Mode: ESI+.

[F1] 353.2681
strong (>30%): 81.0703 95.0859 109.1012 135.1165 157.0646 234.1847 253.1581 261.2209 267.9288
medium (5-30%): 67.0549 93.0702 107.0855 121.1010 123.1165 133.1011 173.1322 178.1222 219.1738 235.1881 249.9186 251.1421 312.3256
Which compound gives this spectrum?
Composition C21H37O4+; not identified further. tR 1450 s.
Peak formulas, by exact mass: 261.2209 C18H29O+ (C3H8O3 lost) | 219.1738 C15H23O+ | 173.1322 C13H17+ | 157.0646 C11H9O+ | 135.1165 C10H15+ | 133.1011 C10H13+ | 123.1165 C9H15+ | 121.1010 C9H13+ | 109.1012 C8H13+ | 107.0855 C8H11+ | 95.0859 C7H11+ | 93.0702 C7H9+ | 81.0703 C6H9+ | 67.0549 C5H7+

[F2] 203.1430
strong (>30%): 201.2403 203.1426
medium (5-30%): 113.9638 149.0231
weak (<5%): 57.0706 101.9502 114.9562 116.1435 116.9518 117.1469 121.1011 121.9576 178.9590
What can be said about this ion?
Composition C14H19O+; not identified further. May be an in-source fragment. Much of the strong signal is not assigned to this ion. tR 1447 s.

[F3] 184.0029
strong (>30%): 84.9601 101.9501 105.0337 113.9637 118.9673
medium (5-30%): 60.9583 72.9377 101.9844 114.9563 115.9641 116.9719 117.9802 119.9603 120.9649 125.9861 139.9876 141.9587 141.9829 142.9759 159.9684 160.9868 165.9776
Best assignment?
Reads as inorganic or metal-containing ion. tR 1445 s.

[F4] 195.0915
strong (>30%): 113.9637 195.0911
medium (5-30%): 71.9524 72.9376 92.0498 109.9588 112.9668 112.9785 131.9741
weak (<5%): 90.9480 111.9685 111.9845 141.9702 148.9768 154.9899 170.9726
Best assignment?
Reads as inorganic or metal-containing ion. tR 1439 s.

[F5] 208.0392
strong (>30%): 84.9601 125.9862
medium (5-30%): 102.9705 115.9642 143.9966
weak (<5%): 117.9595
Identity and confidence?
Likely calcium adduct ion: CaC7H10N3O2+. tR 1443 s.

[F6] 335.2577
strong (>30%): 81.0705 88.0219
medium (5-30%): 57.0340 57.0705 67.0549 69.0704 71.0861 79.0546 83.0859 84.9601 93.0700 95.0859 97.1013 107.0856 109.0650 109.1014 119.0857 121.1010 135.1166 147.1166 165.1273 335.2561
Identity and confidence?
Composition C21H35O3+; not identified further. tR 1454 s.
Peak formulas, by exact mass: 335.2561 C21H35O3+ (precursor) | 165.1273 C11H17O+ | 147.1166 C11H15+ | 135.1166 C10H15+ | 121.1010 C9H13+ | 119.0857 C9H11+ | 109.1014 C8H13+ | 109.0650 C7H9O+ | 107.0856 C8H11+ | 97.1013 C7H13+ | 95.0859 C7H11+ | 93.0700 C7H9+ | 83.0859 C6H11+ | 81.0705 C6H9+ | 79.0546 C6H7+ | 71.0861 C5H11+ | 69.0704 C5H9+ | 67.0549 C5H7+ | 57.0705 C4H9+ | 57.0340 C3H5O+

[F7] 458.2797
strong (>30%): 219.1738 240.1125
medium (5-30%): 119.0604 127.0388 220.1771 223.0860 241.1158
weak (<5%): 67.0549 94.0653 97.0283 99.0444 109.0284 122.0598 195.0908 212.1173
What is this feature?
By mass alone: 127.0388 C6H7O3+, 119.0604 C7H7N2+. Tentative formulas, best first: C21H40N5O4S+, score 0.08. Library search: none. tR 1448 s.

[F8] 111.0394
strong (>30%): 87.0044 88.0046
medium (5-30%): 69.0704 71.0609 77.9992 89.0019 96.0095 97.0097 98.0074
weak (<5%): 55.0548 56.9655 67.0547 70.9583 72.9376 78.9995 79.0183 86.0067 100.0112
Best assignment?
No formula scored well. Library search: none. tR 1451 s.

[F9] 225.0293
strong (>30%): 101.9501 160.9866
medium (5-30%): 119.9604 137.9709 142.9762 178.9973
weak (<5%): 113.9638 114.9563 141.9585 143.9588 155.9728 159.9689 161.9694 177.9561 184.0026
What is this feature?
Reads as inorganic or metal-containing ion. tR 1449 s.

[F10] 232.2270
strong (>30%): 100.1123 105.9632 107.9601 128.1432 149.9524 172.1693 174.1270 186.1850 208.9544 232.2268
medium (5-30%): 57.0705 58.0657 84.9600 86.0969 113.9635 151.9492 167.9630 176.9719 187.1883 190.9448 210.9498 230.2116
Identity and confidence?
Tentative composition C13H30NO2+. tR 1452 s.
Peak formulas, by exact mass: 232.2268 C13H30NO2+ (precursor) | 186.1850 C11H24NO+ (C2H6O lost) | 172.1693 C10H22NO+ (C3H8O lost) | 128.1432 C8H18N+ | 100.1123 C6H14N+ | 86.0969 C5H12N+ | 58.0657 C3H8N+ | 57.0705 C4H9+

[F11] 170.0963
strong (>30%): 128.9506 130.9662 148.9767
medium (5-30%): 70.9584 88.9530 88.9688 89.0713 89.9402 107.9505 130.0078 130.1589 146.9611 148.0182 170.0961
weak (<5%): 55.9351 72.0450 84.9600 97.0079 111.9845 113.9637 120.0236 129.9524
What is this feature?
Tentative composition C12H12N+. The call may need more than this one scan. Much of the strong signal is not assigned to this ion. tR 1441 s.

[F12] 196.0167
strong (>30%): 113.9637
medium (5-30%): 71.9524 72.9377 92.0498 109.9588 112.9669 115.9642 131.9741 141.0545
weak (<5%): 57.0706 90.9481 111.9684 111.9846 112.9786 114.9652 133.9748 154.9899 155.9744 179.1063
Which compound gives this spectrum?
Reads as inorganic or metal-containing ion. tR 1449 s.

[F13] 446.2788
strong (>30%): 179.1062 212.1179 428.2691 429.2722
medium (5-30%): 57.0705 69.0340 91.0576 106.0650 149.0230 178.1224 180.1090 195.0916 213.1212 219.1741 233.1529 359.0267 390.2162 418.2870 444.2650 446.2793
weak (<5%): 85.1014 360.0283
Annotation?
Precursor loses H2O to 428.2691. By mass alone: 149.0230 C8H5O3+, 106.0650 C7H8N+, 69.0340 C4H5O+. No formula scored well. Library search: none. tR 1447 s.

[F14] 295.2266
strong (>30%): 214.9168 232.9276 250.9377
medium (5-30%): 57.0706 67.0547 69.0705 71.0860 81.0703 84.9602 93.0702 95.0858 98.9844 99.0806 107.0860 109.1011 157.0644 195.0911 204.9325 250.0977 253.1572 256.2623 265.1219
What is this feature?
C18H31O3+; most likely C18H30O3 as [M+H]+. No structure assigned. Much of the strong signal is not assigned to this ion. tR 1446 s.

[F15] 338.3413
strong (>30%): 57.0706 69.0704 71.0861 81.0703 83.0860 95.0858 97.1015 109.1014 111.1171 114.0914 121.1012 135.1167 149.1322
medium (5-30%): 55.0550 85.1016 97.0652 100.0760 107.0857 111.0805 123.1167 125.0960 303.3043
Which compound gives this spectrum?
C22H44NO+; most likely C22H43NO as [M+H]+. No structure assigned. tR 1442 s.
Peak formulas, by exact mass: 303.3043 C22H39+ (H2O + NH3 lost) | 149.1322 C11H17+ | 135.1167 C10H15+ | 125.0960 C8H13O+ | 123.1167 C9H15+ | 121.1012 C9H13+ | 114.0914 C6H12NO+ | 111.1171 C8H15+ | 111.0805 C7H11O+ | 109.1014 C8H13+ | 107.0857 C8H11+ | 100.0760 C5H10NO+ | 97.1015 C7H13+ | 97.0652 C6H9O+ | 95.0858 C7H11+ | 85.1016 C6H13+ | 83.0860 C6H11+ | 81.0703 C6H9+ | 71.0861 C5H11+ | 69.0704 C5H9+ | 57.0706 C4H9+ | 55.0550 C4H7+

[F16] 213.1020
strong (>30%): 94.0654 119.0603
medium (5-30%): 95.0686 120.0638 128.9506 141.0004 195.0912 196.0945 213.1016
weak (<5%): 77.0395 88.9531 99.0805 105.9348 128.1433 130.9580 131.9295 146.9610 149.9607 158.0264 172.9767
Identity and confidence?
Likely 1,3-Diphenylurea, O=C(Nc1ccccc1)Nc1ccccc1 (C13H12N2O, [M+H]+). Likely class: Benzene and substituted derivatives. tR 1451 s.
Possible structures for C13H12N2O [M+H]+ (probability): 73% 1,3-Diphenylurea, O=C(Nc1ccccc1)Nc1ccccc1 | 27% other
Peak formulas, by exact mass: 213.1016 C13H13N2O+ (precursor) | 195.0912 C13H11N2+ (H2O lost) | 119.0603 C7H7N2+ (C6H6O lost) | 94.0654 C6H8N+ (piece *Nc1ccccc1)

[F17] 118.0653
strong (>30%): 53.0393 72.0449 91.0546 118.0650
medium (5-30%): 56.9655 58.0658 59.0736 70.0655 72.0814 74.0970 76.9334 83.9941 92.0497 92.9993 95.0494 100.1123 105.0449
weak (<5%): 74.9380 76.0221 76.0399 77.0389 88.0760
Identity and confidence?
Composition C8H8N+; not identified further. tR 1443 s.

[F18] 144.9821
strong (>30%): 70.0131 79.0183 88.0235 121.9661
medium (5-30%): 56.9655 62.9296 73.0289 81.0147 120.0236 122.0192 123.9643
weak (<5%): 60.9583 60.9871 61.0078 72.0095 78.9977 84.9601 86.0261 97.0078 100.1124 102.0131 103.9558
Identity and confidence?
No formula scored well. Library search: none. tR 1447 s.

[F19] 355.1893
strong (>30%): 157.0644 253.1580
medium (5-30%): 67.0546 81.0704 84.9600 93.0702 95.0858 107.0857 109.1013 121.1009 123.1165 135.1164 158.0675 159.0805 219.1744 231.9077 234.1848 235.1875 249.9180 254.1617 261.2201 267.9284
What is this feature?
C22H27O4+; most likely C22H26O4 as [M+H]+. No structure assigned. tR 1437 s.
Possible structures for C22H26O4 [M+H]+ (probability): 34% CC(=O)Oc1ccc2c(c1)CCC1C2=CCC2(C)C(OC(C)=O)CCC12 | 66% other
Peak formulas, by exact mass: 253.1580 C18H21O+ | 219.1744 C15H23O+ | 159.0805 C11H11O+ | 157.0644 C11H9O+ | 135.1164 C10H15+ | 123.1165 C9H15+ | 121.1009 C9H13+ | 109.1013 C8H13+ | 107.0857 C8H11+ | 95.0858 C7H11+ | 93.0702 C7H9+ | 81.0704 C6H9+ | 67.0546 C5H7+

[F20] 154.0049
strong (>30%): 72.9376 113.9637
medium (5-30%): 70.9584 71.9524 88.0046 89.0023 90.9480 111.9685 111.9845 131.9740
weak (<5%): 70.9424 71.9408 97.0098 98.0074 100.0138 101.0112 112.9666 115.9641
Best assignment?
Reads as inorganic or metal-containing ion. tR 1447 s.

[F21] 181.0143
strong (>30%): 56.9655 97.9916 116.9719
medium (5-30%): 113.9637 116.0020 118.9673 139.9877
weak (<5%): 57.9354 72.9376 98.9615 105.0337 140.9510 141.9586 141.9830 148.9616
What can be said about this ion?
Reads as inorganic or metal-containing ion. tR 1451 s.

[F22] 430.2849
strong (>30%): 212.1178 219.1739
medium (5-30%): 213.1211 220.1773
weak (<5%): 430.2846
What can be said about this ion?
Tentative composition C28H36N3O+. tR 1443 s.
Possible structures for C28H35N3O [M+H]+ (probability): 13% CC(C)(C)c1cc(CNC(=Nc2ccccc2)Nc2ccccc2)cc(C(C)(C)C)c1O (in silico) | 87% other
Peak formulas, by exact mass: 430.2846 C28H36N3O+ (precursor) | 219.1739 C15H23O+ | 212.1178 C13H14N3+

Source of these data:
Sample origin: Nelumbo nucifera
Instrument: Q Exactive
Study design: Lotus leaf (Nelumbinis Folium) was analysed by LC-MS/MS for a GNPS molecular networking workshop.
Method: Q Exactive
Material: leaf
Dataset: Workshop molecular network
MassIVE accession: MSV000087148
